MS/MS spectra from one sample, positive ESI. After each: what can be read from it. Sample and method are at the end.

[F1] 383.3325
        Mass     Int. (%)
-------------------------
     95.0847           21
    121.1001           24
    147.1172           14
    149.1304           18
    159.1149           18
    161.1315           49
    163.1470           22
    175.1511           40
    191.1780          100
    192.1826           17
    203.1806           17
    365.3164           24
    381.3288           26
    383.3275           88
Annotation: Tentative composition C27H43O+. Confidence 0.64. It comes off at 9.8 min.
Fragment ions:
- 95.0847: C7H11+
- 147.1172: C11H15+
- 161.1315: C12H17+
- 163.1470: C12H19+
- 191.1780: C14H23+
- 383.3275: C27H43O+ (precursor)

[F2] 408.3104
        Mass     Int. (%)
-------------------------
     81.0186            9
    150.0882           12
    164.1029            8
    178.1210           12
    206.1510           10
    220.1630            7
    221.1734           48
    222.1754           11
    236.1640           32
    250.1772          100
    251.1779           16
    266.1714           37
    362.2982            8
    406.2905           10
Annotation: Tentative composition C22H43NNaO4+. Another ion of the same compound would help confirm this. Confidence 0.77. It comes off at 9.9 min.
Fragment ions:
- 81.0186: CH5O4+
- 150.0882: C7H13NNaO+
- 178.1210: C11H16NO+
- 206.1510: C11H21NNaO+
- 221.1734: C11H25O4+
- 250.1772: C13H25NNaO2+
- 266.1714: C13H25NNaO3+

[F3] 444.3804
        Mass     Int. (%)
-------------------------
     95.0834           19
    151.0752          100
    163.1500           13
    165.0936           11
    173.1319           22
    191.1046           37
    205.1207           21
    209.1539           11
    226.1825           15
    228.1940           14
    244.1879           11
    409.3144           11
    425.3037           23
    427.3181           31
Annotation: Small ions: 173.1319 C13H17+. Formula: undetermined. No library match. It comes off at 9.9 min.

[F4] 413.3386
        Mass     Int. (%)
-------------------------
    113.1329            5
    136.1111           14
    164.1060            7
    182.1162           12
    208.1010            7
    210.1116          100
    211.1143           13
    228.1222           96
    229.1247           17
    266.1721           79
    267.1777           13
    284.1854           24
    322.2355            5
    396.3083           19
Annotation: Ion C23H45N2O4+, likely [M+NH4]+ of C23H41NO4; structure open. Confidence 0.81. It comes off at 9.9 min.
Fragment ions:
- 113.1329: C8H17+
- 136.1111: C9H14N+
- 164.1060: C10H14NO+
- 182.1162: C10H16NO2+
- 210.1116: C11H16NO3+
- 228.1222: C11H18NO4+
- 284.1854: C15H26NO4+
- 396.3083: C23H42NO4+

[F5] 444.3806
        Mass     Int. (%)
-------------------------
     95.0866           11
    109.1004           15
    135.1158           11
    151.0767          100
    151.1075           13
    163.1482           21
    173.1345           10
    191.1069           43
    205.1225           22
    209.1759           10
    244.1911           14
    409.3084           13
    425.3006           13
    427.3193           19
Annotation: Small ions: 163.1482 C12H19+, 109.1004 C8H13+. Formula: undetermined. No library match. It comes off at 9.9 min.

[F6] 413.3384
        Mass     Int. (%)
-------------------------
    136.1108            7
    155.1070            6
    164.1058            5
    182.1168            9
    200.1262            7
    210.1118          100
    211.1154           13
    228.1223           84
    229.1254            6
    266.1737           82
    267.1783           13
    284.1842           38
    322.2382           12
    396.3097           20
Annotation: Ion C23H45N2O4+, likely [M+NH4]+ of C23H41NO4; structure open. Confidence 0.80. It comes off at 9.9 min.
Fragment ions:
- 136.1108: C9H14N+
- 155.1070: C9H15O2+
- 164.1058: C10H14NO+
- 182.1168: C10H16NO2+
- 210.1118: C11H16NO3+
- 228.1223: C11H18NO4+
- 284.1842: C15H26NO4+
- 396.3097: C23H42NO4+

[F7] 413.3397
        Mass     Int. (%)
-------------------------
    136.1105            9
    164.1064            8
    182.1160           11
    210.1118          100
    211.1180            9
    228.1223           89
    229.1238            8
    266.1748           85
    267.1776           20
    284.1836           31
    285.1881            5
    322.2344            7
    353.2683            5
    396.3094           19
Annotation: Ion C23H45N2O4+, likely [M+NH4]+ of C23H41NO4; structure open. Confidence 0.81. It comes off at 9.9 min.
Fragment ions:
- 164.1064: C10H14NO+
- 182.1160: C10H16NO2+
- 210.1118: C11H16NO3+
- 228.1223: C11H18NO4+
- 284.1836: C15H26NO4+
- 353.2683: C21H37O4+
- 396.3094: C23H42NO4+

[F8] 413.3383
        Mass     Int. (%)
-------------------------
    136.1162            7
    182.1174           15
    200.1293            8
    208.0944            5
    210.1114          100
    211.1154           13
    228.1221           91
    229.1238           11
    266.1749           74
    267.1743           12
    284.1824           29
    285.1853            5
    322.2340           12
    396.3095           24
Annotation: Ion C23H45N2O4+, likely [M+NH4]+ of C23H41NO4; structure open. Confidence 0.81. It comes off at 9.9 min.
Fragment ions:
- 182.1174: C10H16NO2+
- 210.1114: C11H16NO3+
- 228.1221: C11H18NO4+
- 396.3095: C23H42NO4+

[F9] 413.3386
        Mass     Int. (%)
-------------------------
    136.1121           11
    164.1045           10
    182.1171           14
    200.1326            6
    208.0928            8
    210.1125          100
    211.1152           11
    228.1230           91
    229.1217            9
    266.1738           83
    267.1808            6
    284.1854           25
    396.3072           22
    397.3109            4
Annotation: Ion C23H45N2O4+, likely [M+NH4]+ of C23H41NO4; structure open. Confidence 0.81. It comes off at 9.9 min.
Fragment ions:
- 136.1121: C9H14N+
- 182.1171: C10H16NO2+
- 210.1125: C11H16NO3+
- 228.1230: C11H18NO4+
- 284.1854: C15H26NO4+
- 396.3072: C23H42NO4+

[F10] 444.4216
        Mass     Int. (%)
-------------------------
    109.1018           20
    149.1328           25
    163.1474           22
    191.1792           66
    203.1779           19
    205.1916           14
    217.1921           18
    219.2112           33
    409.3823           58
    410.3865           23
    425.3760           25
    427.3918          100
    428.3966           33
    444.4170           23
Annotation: Ion C30H54NO+, likely [M+NH4]+ of C30H50O; structure open. Confidence 0.74. It comes off at 10.7 min.
Fragment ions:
- 163.1474: C12H19+
- 191.1792: C14H23+
- 203.1779: C15H23+
- 409.3823: C30H49+
- 427.3918: C30H51O+
- 444.4170: C30H54NO+ (precursor)
Chance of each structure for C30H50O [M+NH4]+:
- beta-amyrin, CC1(C)CCC2(C)CCC3(C)C(=CCC4C5(C)CCC(O)C(C)(C)C5CCC43C)C2C1, p=0.22
- CC(C)C1=C2CCC3(C)C(CCC4C5(C)CCC(O)C(C)(C)C5CCC43C)C2(C)CC1, p=0.04
- none of these, p=0.74

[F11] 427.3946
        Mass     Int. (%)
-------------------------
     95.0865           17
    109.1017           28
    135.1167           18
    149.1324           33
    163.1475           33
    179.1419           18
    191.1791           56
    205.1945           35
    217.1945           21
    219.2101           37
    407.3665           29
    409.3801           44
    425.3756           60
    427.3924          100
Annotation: Ion formula C30H51O+; adduct and structure open. Likely class: Prenol lipids. Confidence 1.00. It comes off at 10.7 min.
Fragment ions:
- 109.1017: C8H13+
- 163.1475: C12H19+
- 179.1419: C12H19O+
- 191.1791: C14H23+
- 205.1945: C15H25+
- 217.1945: C16H25+
- 219.2101: C16H27+
- 409.3801: C30H49+
- 427.3924: C30H51O+ (precursor)

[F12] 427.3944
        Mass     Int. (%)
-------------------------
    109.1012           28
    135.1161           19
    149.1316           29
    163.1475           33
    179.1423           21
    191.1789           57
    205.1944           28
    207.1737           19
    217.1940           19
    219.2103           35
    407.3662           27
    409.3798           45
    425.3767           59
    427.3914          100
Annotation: Ion formula C30H51O+; adduct and structure open. Likely class: Prenol lipids. Confidence 1.00. It comes off at 10.8 min.
Fragment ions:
- 109.1012: C8H13+
- 163.1475: C12H19+
- 179.1423: C12H19O+
- 191.1789: C14H23+
- 205.1944: C15H25+
- 207.1737: C14H23O+
- 217.1940: C16H25+
- 219.2103: C16H27+
- 409.3798: C30H49+
- 427.3914: C30H51O+ (precursor)

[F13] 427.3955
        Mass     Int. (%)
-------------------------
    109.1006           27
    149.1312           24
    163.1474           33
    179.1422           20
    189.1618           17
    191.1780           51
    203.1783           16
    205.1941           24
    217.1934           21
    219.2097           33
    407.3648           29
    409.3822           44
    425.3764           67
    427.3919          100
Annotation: Ion formula C30H51O+; adduct and structure open. Likely class: Prenol lipids. Confidence 1.00. It comes off at 10.8 min.
Fragment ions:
- 109.1006: C8H13+
- 163.1474: C12H19+
- 179.1422: C12H19O+
- 191.1780: C14H23+
- 203.1783: C15H23+
- 205.1941: C15H25+
- 217.1934: C16H25+
- 219.2097: C16H27+
- 409.3822: C30H49+
- 427.3919: C30H51O+ (precursor)

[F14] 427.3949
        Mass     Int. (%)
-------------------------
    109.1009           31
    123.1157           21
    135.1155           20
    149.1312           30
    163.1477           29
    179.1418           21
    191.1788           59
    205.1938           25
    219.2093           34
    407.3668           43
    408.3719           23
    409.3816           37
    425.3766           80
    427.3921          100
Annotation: Ion formula C30H51O+; adduct and structure open. Confidence 1.00. It comes off at 10.8 min.
Fragment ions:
- 109.1009: C8H13+
- 163.1477: C12H19+
- 179.1418: C12H19O+
- 191.1788: C14H23+
- 205.1938: C15H25+
- 219.2093: C16H27+
- 408.3719: C30H48+•
- 409.3816: C30H49+
- 427.3921: C30H51O+ (precursor)

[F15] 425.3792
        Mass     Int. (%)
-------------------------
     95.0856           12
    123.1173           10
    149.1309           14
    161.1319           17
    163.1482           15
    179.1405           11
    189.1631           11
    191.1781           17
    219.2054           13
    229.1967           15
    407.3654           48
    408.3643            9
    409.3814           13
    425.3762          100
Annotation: Ion formula C30H49O+; adduct and structure open. It comes off at 10.8 min.

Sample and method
Species: Euphorbia hirta
Mass spectrometer: Maxis II q-TOF
Preparation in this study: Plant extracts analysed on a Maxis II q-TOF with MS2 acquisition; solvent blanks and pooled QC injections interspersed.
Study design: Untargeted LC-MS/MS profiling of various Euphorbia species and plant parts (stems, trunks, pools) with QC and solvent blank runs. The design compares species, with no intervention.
This injection: material: stem
Study: Various plant parts
Accession: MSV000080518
